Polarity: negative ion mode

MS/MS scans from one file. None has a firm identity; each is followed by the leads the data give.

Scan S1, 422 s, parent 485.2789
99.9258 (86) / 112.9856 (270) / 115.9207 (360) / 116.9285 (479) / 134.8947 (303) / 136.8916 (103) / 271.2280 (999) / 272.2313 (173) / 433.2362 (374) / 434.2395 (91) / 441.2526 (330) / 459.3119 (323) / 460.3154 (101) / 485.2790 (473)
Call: The ion is C22H45O9S-. A better scan would help confirm this. Much of the strong signal is not assigned to this ion.

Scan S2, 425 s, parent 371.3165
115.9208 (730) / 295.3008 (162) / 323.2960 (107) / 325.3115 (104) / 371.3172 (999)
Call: The ion is C22H43O4-.

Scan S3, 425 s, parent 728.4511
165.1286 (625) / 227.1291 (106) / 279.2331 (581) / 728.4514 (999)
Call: Tentatively the lipid PC 30:4;O2 (C38H68NO10P, [M-H]-). Confidence 0.56.
Annotated peaks: 728.4514: precursor; 279.2331: C18H31O2-; 227.1291: C12H19O4-; 165.1286: C11H17O-
